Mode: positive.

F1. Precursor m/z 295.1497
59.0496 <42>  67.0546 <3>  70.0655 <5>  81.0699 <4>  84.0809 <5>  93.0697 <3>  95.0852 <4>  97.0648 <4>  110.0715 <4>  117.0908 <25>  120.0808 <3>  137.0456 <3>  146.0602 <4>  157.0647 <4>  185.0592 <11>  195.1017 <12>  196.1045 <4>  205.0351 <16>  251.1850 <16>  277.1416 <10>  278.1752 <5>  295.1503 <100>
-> Low-mass fragments fit 95.0852 C7H11+, 93.0697 C7H9+, 84.0809 C5H10N+, 81.0699 C6H9+, 70.0655 C4H8N+, 67.0546 C5H7+, 59.0496 C3H7O+. Elutes at 2.5 min.

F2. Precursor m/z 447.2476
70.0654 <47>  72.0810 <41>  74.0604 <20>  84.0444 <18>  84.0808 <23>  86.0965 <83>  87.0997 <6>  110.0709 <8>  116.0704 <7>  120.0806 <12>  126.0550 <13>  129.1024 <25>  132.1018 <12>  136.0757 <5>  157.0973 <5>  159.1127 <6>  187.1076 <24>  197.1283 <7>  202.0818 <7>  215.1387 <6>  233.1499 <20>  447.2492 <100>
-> Candidate ion formulas, none certain: C24H35N2O6+ 0.25. Low-mass fragments fit 129.1024 C6H13N2O+, 120.0806 C8H10N+, 116.0704 C5H10NO2+, 110.0709 C5H8N3+, 86.0965 C5H12N+, 84.0808 C5H10N+, 84.0444 C4H6NO+, 74.0604 C3H8NO+, 72.0810 C4H10N+, 70.0654 C4H8N+. Elutes at 2.1 min.

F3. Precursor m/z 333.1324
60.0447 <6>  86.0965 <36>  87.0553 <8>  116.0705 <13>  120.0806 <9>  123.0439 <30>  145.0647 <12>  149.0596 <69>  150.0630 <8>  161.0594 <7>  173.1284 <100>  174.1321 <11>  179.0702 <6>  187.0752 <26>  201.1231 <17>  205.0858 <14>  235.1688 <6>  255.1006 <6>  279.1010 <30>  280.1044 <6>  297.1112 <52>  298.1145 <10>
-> Neutral losses: 2 H2O to 297.1112, 3 H2O to 279.1010, C6H10O4 to 187.0752. Low-mass fragments fit 120.0806 C8H10N+, 116.0705 C5H10NO2+, 87.0553 C3H7N2O+, 86.0965 C5H12N+, 60.0447 C2H6NO+. Elutes at 2.2 min.

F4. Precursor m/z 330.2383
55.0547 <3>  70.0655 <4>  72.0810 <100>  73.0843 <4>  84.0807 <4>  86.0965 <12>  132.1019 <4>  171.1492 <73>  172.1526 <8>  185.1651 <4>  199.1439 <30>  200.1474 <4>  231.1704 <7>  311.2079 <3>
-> [M+H]+ of C16H31N3O4; a weak lead is Val-Val-Ile, CCC(C)C(NC(=O)C(NC(=O)C(N)C(C)C)C(C)C)C(=O)O or something close to it. Class: Polypeptides. Elutes at 2.1 min.
Peak assignments: 231.1704 = C11H23N2O3+ (loss of C5H9NO); 199.1439 = C10H19N2O2+; 171.1492 = C9H19N2O+; 86.0965 = C5H12N+; 84.0807 = C5H10N+; 72.0810 = C4H10N+
Chance of each structure for C16H31N3O4 [M+H]+: 0.21 Val-Val-Ile, CCC(C)C(NC(=O)C(NC(=O)C(N)C(C)C)C(C)C)C(=O)O; 0.13 Val-Ile-Val, CCC(C)C(NC(=O)C(N)C(C)C)C(=O)NC(C(=O)O)C(C)C; 0.66 other

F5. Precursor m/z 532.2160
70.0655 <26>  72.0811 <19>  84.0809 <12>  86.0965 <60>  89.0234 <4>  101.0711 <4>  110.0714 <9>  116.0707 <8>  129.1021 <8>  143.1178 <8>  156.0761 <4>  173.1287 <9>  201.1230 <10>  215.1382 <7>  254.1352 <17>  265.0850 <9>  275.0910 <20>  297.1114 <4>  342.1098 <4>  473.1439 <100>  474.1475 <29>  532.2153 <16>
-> Neutral losses: C3H9N to 473.1439. Low-mass fragments fit 116.0707 C5H10NO2+, 86.0965 C5H12N+, 84.0809 C5H10N+, 72.0811 C4H10N+, 70.0655 C4H8N+. Elutes at 2.1 min.

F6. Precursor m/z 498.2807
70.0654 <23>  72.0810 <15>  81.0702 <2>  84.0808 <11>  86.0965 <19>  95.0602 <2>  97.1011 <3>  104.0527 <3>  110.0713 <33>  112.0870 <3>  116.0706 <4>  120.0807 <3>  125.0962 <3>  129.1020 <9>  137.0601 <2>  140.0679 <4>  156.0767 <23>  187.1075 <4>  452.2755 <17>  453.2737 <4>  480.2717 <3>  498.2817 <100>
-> Candidate ion formulas, none certain: C24H40N3O8+ 0.71. If right, neutral C24H39N3O8, [M+H]+. Under C24H40N3O8+: assigned ions: 480.2717 C24H38N3O7+, 452.2755 C23H38N3O6+, 187.1075 C8H15N2O3+, 156.0767 C6H10N3O2+, 137.0601 C8H9O2+, 129.1020 C6H13N2O+, 125.0962 C8H13O+, 120.0807 C8H10N+, 116.0706 C5H10NO2+, 112.0870 C5H10N3+, 110.0713 C5H8N3+, 97.1011 C7H13+, 95.0602 C5H7N2+, 86.0965 C5H12N+, 84.0808 C5H10N+, 81.0702 C6H9+, 72.0810 C4H10N+, 70.0654 C4H8N+. Neutral losses: CH2O2 to 452.2755. Elutes at 2.3 min.

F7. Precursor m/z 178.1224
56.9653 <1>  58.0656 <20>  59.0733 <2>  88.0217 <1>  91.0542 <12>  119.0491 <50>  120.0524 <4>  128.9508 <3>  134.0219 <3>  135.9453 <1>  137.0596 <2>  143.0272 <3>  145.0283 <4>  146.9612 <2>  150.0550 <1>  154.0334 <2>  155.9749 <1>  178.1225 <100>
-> Composition C11H16NO+; not identified further. A better scan would help confirm this. Elutes at 2.0 min.
Peak assignments: 178.1225 = precursor; 119.0491 = C8H7O+ (loss of C3H9N); 91.0542 = C7H7+ (loss of C4H9NO); 58.0656 = C3H8N+
Chance of each structure for C11H16NO [M]+: 0.14 (2-formylphenyl)methyl-trimethylazanium, C[N+](C)(C)Cc1ccccc1C=O; 0.08 trimethyl(phenacyl)azanium, C[N+](C)(C)CC(=O)c1ccccc1; 0.05 (3-formylphenyl)methyl-trimethylazanium, C[N+](C)(C)Cc1cccc(C=O)c1; 0.73 other

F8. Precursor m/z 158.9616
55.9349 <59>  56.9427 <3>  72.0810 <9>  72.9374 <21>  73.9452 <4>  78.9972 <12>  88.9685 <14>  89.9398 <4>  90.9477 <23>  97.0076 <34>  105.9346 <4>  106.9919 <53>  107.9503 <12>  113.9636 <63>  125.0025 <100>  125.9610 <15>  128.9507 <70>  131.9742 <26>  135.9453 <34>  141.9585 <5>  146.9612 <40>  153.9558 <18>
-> Likely inorganic or metal-containing ion. Elutes at 2.0 min.

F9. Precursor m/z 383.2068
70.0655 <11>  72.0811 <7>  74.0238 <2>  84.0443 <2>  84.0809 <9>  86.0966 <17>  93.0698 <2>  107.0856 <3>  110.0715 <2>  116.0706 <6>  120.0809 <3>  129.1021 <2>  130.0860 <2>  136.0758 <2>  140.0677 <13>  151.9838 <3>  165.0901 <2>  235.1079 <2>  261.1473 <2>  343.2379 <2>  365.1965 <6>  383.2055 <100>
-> Tentative composition C21H27N4O3+. Another ion of the same compound would help confirm this. Elutes at 2.3 min.
Peak assignments: 383.2055 = precursor; 365.1965 = C21H25N4O2+ (loss of H2O); 235.1079 = C12H15N2O3+; 165.0901 = C10H13O2+; 136.0758 = C8H10NO+; 130.0860 = C6H12NO2+; 129.1021 = C6H13N2O+; 120.0809 = C8H10N+; 116.0706 = C5H10NO2+; 110.0715 = C5H8N3+; 107.0856 = C8H11+; 93.0698 = C7H9+; 86.0966 = C5H12N+; 84.0809 = C5H10N+; 84.0443 = C4H6NO+; 74.0238 = C2H4NO2+; 72.0811 = C4H10N+; 70.0655 = C4H8N+

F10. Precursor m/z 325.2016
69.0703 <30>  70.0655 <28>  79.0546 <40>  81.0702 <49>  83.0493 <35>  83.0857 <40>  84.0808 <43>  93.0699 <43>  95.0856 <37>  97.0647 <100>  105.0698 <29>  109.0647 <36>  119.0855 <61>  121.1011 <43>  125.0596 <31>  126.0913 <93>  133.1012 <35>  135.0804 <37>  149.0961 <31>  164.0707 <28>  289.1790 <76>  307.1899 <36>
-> Neutral losses: H2O to 307.1899. Low-mass fragments fit 133.1012 C10H13+, 119.0855 C9H11+, 105.0698 C8H9+, 95.0856 C7H11+, 93.0699 C7H9+, 84.0808 C5H10N+, 83.0857 C6H11+, 81.0702 C6H9+, 79.0546 C6H7+, 70.0655 C4H8N+, 69.0703 C5H9+. Elutes at 2.4 min.

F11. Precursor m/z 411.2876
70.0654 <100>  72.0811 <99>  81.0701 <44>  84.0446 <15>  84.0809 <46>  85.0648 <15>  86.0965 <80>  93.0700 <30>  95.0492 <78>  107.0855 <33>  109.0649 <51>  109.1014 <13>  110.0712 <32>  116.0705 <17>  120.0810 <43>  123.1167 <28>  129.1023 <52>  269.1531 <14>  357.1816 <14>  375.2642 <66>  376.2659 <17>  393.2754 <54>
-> Tentative composition C22H39N2O5+. Elutes at 2.1 min.
Peak assignments: 393.2754 = C22H37N2O4+ (loss of H2O); 375.2642 = C22H35N2O3+ (loss of 2 H2O); 129.1023 = C6H13N2O+; 123.1167 = C9H15+; 120.0810 = C8H10N+; 116.0705 = C5H10NO2+; 109.1014 = C8H13+; 109.0649 = C7H9O+; 107.0855 = C8H11+; 95.0492 = C6H7O+; 93.0700 = C7H9+; 86.0965 = C5H12N+; 85.0648 = C5H9O+; 84.0809 = C5H10N+; 84.0446 = C4H6NO+; 81.0701 = C6H9+; 72.0811 = C4H10N+; 70.0654 = C4H8N+

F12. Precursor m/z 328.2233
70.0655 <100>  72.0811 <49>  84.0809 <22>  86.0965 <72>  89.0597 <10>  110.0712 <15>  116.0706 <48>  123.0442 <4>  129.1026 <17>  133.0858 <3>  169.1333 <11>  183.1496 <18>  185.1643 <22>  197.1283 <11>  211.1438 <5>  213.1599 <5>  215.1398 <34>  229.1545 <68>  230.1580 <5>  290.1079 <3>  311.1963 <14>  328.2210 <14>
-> [M+H]+ of C16H29N3O4; a weak lead is Leu-Val-Pro, CC(C)CC(N)C(=O)NC(C(=O)N1CCCC1C(=O)O)C(C)C or something close to it. Class: Carboxylic acids and derivatives. Elutes at 1.9 min.
Peak assignments: 328.2210 = precursor; 311.1963 = C16H27N2O4+ (loss of NH3); 229.1545 = C11H21N2O3+ (loss of C5H9NO); 215.1398 = C10H19N2O3+; 213.1599 = C11H21N2O2+; 211.1438 = C11H19N2O2+; 197.1283 = C10H17N2O2+; 185.1643 = C10H21N2O+; 183.1496 = C10H19N2O+; 169.1333 = C9H17N2O+; 129.1026 = C6H13N2O+; 123.0442 = C7H7O2+; 116.0706 = C5H10NO2+; 110.0712 = C5H8N3+; 86.0965 = C5H12N+; 84.0809 = C5H10N+; 72.0811 = C4H10N+; 70.0655 = C4H8N+
Chance of each structure for C16H29N3O4 [M+H]+: 0.14 Ile-Val-Pro, CCC(C)C(N)C(=O)NC(C(=O)N1CCCC1C(=O)O)C(C)C; 0.06 Leu-Val-Pro, CC(C)CC(N)C(=O)NC(C(=O)N1CCCC1C(=O)O)C(C)C; 0.06 Val-Ile-Pro, CCC(C)C(NC(=O)C(N)C(C)C)C(=O)N1CCCC1C(=O)O; 0.74 other

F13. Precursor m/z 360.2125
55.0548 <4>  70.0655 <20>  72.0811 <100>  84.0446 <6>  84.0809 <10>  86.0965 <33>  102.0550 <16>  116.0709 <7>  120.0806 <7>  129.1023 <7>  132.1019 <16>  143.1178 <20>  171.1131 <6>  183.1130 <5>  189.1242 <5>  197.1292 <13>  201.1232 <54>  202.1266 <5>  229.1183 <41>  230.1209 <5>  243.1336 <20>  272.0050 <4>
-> Ion C16H30N3O6+, likely [M+H]+ of C16H29N3O6; structure open. Elutes at 2.0 min.
Peak assignments: 243.1336 = C11H19N2O4+; 229.1183 = C10H17N2O4+; 201.1232 = C9H17N2O3+; 197.1292 = C10H17N2O2+; 189.1242 = C8H17N2O3+; 183.1130 = C9H15N2O2+; 171.1131 = C8H15N2O2+; 143.1178 = C7H15N2O+; 132.1019 = C6H14NO2+; 129.1023 = C6H13N2O+; 120.0806 = C8H10N+; 116.0709 = C5H10NO2+; 102.0550 = C4H8NO2+; 86.0965 = C5H12N+; 84.0809 = C5H10N+; 84.0446 = C4H6NO+; 72.0811 = C4H10N+; 70.0655 = C4H8N+
Chance of each structure for C16H29N3O6 [M+H]+: 0.07 Val-Glu-Ile, CCC(C)C(NC(=O)C(CCC(=O)O)NC(=O)C(N)C(C)C)C(=O)O; 0.03 Glu-Val-Ile, CCC(C)C(NC(=O)C(NC(=O)C(N)CCC(=O)O)C(C)C)C(=O)O; 0.90 other

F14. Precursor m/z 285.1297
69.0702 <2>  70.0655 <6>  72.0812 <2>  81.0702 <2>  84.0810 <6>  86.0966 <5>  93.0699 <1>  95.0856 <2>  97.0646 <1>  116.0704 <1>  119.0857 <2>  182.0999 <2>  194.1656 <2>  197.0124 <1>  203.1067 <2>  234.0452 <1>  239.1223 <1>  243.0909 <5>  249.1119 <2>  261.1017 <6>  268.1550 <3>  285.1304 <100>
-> Low-mass fragments fit 119.0857 C9H11+, 116.0704 C5H10NO2+, 95.0856 C7H11+, 93.0699 C7H9+, 84.0810 C5H10N+, 81.0702 C6H9+, 72.0812 C4H10N+, 70.0655 C4H8N+, 69.0702 C5H9+. Elutes at 2.4 min.

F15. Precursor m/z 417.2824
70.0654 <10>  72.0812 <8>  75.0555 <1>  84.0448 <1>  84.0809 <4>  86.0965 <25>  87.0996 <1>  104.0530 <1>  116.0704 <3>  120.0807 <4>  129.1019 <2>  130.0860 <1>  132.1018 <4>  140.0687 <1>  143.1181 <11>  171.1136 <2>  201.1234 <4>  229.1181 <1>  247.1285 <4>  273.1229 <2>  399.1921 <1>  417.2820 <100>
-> Low-mass fragments fit 143.1181 C7H15N2O+, 120.0807 C8H10N+, 116.0704 C5H10NO2+, 86.0965 C5H12N+, 84.0809 C5H10N+, 84.0448 C4H6NO+, 72.0812 C4H10N+, 70.0654 C4H8N+. Elutes at 2.3 min.

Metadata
Sample origin: Mus musculus
Mass spectrometer: Q Exactive
Sample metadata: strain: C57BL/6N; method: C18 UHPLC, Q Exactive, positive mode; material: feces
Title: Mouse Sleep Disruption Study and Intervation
Tags: Sleep Disruption
